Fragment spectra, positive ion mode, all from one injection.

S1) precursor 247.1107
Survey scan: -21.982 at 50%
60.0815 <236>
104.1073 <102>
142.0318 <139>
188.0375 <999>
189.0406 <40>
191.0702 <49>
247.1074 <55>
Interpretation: Tentative composition C10H19N2O3S+. Estimated probability 0.51. Elutes at 145 s. Collision energy 30.
Peak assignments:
- 60.0815 C3H10N+
- 104.1073 C5H14NO+
- 142.0318 C6H8NOS+
- 188.0375 C7H10NO3S+ loss of C3H9N

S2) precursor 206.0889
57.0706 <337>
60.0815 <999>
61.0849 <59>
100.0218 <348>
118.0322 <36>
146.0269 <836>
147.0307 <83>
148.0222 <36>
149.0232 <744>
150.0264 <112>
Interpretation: The ion is C12H13O3+. What was isolated is the M+1 isotope of that ion. The spectrum may be mixed. Elutes at 145 s. Collision energy 30.

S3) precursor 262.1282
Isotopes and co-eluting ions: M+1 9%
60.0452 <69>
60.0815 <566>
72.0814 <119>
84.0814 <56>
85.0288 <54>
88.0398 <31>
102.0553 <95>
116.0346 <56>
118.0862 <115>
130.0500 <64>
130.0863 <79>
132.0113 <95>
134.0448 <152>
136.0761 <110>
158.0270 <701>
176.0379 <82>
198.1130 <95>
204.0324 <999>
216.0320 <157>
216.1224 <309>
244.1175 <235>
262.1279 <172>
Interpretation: Tentative composition C11H20NO6+. Some main peaks are unassigned, so the spectrum may be mixed. Elutes at 149 s. Collision energy 30.

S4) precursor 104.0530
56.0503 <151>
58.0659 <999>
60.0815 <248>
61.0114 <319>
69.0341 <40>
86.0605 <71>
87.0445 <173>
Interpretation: Ion C4H10NS+, likely [M+H]+ of C4H9NS; structure open. This scan alone may not settle the call. Estimated probability 0.88. The spectrum may be mixed. Elutes at 150 s. Collision energy 30.
Possible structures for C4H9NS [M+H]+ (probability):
- Thiomorpholine, C1CSCCN1: 0.09
- 2-methyl-1,3-thiazolidine, CC1NCCS1: 0.03
- not listed: 0.88
Peak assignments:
- 56.0503 C3H6N+ loss of CH4S
- 58.0659 C3H8N+ loss of CH2S
- 60.0815 C3H10N+ loss of CS
- 61.0114 C2H5S+ loss of C2H5N

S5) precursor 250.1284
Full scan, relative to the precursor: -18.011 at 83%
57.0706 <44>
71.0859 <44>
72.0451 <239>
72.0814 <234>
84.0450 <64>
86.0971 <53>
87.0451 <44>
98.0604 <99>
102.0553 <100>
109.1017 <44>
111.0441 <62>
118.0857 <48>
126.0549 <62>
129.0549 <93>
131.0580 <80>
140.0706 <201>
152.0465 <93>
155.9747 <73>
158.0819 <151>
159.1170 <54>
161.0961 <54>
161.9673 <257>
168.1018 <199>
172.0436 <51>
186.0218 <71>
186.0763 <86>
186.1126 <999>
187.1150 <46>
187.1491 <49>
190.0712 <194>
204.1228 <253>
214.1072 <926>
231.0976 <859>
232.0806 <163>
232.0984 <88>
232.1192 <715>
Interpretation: Tentative composition C10H20NO6+. Estimated probability 0.82. Elutes at 152 s. Collision energy 30.
Peak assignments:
- 57.0706 C4H9+
- 71.0859 C5H11+
- 72.0451 C3H6NO+
- 72.0814 C4H10N+
- 84.0450 C4H6NO+
- 86.0971 C5H12N+
- 87.0451 C4H7O2+
- 98.0604 C5H8NO+
- 102.0553 C4H8NO2+
- 109.1017 C8H13+
- 111.0441 C6H7O2+
- 118.0857 C5H12NO2+
- 126.0549 C6H8NO2+
- 129.0549 C6H9O3+
- 140.0706 C7H10NO2+
- 158.0819 C7H12NO3+ loss of C3H8O3
- 168.1018 C9H14NO2+ loss of CH6O4
- 186.0763 C8H12NO4+ loss of C2H8O2
- 186.1126 C9H16NO3+ loss of CH2O2 + H2O
- 190.0712 C7H12NO5+ loss of C3H8O
- 204.1228 C9H18NO4+ loss of CH2O2
- 214.1072 C10H16NO4+ loss of 2 H2O
- 232.1192 C10H18NO5+ loss of H2O

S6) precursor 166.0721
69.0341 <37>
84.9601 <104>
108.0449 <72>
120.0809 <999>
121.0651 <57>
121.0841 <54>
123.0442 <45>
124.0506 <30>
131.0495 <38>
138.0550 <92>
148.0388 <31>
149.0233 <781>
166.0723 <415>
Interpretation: Tentative composition C6H8N5O+. This spectrum alone may not be enough to confirm it. Some main peaks are unassigned, so the spectrum may be mixed. The spectrum may be mixed. Elutes at 178 s. Collision energy 30.

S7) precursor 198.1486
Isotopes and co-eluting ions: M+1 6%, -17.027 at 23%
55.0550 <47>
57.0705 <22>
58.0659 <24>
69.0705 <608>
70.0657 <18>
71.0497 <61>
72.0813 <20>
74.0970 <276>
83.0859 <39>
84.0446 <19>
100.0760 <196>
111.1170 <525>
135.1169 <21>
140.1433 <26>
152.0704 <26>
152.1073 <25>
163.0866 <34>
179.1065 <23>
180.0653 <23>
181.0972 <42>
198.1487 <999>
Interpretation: Tentative composition C11H20NO2+. Estimated probability 0.63. Elutes at 180 s. Collision energy 30.
Peak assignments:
- 55.0550 C4H7+
- 69.0705 C5H9+
- 71.0497 C4H7O+
- 74.0970 C4H12N+
- 83.0859 C6H11+
- 100.0760 C5H10NO+ loss of C6H10O
- 111.1170 C8H15+ loss of C3H5NO2
- 140.1433 C9H18N+ loss of C2H2O2
- 152.1073 C9H14NO+ loss of C2H6O
- 198.1487 C11H20NO2+ (precursor)

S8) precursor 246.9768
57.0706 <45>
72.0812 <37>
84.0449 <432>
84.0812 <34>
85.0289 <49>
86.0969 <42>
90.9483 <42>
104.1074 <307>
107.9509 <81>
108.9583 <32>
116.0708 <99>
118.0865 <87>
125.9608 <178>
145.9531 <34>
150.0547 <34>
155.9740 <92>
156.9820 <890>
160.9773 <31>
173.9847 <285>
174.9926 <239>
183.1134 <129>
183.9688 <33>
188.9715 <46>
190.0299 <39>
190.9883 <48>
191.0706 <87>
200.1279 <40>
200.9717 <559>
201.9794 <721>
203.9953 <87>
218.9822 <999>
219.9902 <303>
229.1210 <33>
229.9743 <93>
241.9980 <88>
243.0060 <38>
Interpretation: Probably not a sample metabolite as such: iron adduct ion, FeC6H9NO6+. Estimated probability 0.85. Elutes at 181 s. Collision energy 30.

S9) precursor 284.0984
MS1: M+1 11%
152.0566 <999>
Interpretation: Tentative composition C10H14N5O5+. Estimated probability 0.52. Elutes at 187 s. Collision energy 30.
Possible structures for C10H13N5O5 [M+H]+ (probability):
- Guanosine, Nc1nc2c(ncn2C2OC(CO)C(O)C2O)c(=O)[nH]1: 0.16
- Crotonoside, Nc1nc(O)nc2c1ncn2C1OC(CO)C(O)C1O: 0.03
- not listed: 0.81
Peak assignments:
- 152.0566 C5H6N5O+

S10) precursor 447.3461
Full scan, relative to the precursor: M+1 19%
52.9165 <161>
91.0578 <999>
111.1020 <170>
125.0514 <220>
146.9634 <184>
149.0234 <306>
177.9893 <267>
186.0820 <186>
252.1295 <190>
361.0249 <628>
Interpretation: Tentative composition C28H47O4+. Some main peaks are unassigned, so the spectrum may be mixed. Elutes at 202 s. Collision energy 30.

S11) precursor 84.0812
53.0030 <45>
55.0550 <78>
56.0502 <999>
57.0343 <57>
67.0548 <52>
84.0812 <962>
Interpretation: Ion C5H10N+, likely [M+H]+ of C5H9N; structure open. Estimated probability 0.70. The spectrum may be mixed. Elutes at 204 s. Collision energy 30.
Possible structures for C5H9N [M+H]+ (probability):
- Pentanenitrile, CCCCC#N: 0.16
- 2-methyl-3-methylideneazetidine, C=C1CNC1C: 0.04
- not listed: 0.80
Peak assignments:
- 55.0550 C4H7+ loss of CH3N
- 56.0502 C3H6N+ loss of C2H4
- 67.0548 C5H7+ loss of NH3
- 84.0812 C5H10N+ (precursor)

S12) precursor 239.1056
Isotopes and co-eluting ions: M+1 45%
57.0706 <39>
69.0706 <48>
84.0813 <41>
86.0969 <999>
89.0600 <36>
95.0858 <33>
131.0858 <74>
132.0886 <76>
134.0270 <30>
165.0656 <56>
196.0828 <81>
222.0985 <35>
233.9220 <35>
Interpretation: Low-mass fragments fit 131.0858 C10H11+, 86.0969 C5H12N+. Commonly read as 86.0969 (leucine or isoleucine immonium), though other structures fit. Formula: undetermined. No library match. Elutes at 211 s. Collision energy 30.

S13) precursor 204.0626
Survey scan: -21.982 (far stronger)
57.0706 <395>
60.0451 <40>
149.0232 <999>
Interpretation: Tentative composition C9H11NNaO3+. This ion alone may not settle the call. Estimated probability 0.78. Elutes at 224 s. Collision energy 30.
Peak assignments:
- 57.0706 C4H9+
- 60.0451 C2H6NO+
- 149.0232 C8H5O3+ loss of CH6NNa

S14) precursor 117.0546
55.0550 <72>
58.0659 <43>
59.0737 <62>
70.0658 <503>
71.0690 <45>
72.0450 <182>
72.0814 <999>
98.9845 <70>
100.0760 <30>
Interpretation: Low-mass fragments fit 72.0450 C3H6NO+. Formula: undetermined. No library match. The spectrum may be mixed. Elutes at 246 s. Collision energy 30.

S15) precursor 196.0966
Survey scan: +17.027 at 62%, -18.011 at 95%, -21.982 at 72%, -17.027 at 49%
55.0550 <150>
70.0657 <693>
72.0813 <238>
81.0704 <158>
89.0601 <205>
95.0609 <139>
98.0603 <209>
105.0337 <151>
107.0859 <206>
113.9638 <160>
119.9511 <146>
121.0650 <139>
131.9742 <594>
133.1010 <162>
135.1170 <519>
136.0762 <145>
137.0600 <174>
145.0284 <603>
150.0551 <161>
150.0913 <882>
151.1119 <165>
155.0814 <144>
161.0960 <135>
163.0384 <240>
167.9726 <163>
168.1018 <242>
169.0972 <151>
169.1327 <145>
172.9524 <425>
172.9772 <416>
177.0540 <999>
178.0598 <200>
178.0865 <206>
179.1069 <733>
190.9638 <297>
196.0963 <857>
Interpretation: Tentative composition C10H14NO3+. Elutes at 251 s. Collision energy 30.

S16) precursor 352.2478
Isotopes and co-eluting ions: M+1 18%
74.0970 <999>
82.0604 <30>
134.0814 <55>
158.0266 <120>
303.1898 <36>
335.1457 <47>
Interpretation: Tentative composition C20H34NO4+. Estimated probability 0.74. Elutes at 301 s. Collision energy 30.
Peak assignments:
- 74.0970 C4H12N+
- 134.0814 C5H12NO3+

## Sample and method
Organism: Mus musculus
Mass spectrometer: Thermo Q Exactive Orbitrap
Material: kidney
Treatment: unilateral ischemia-reperfusion (UIR)
Time: day 21 after surgery
Strain: C57BL/6
Method: positive mode
This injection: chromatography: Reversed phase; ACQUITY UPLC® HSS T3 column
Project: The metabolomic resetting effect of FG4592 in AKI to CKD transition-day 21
